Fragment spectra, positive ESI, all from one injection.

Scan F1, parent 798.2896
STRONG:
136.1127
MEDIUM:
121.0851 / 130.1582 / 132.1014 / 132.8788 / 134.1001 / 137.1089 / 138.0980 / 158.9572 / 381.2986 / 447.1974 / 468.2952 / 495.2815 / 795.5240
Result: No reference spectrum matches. No confident formula. Fragments with one fitting formula: 137.1089 C8H13N2+, 130.1582 C8H20N+, 121.0851 C5H13O3+. Observed at 522 s.

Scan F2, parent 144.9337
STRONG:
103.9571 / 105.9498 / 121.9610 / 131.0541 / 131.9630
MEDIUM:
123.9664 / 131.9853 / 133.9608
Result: Reads as inorganic or metal-containing ion. Observed at 527 s.

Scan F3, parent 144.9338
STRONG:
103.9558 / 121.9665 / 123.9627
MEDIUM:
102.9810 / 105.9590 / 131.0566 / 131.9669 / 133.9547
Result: Reads as inorganic or metal-containing ion. Observed at 528 s.

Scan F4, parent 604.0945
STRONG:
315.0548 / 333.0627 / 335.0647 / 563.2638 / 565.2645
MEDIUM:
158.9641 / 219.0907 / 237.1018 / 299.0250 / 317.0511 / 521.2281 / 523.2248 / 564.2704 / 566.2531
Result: Ion formula probably C28H17ClF6N5O2+. Observed at 537 s.

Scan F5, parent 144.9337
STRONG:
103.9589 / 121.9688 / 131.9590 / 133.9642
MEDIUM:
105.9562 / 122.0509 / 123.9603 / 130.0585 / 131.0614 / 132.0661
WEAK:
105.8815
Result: Reads as inorganic or metal-containing ion. Observed at 546 s.

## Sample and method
Mass spectrometer: maXis
Method: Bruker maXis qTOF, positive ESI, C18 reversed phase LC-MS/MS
Material: natural product library compound MLS001140705
Run type: standard
Data set: NIH Natural Products Library
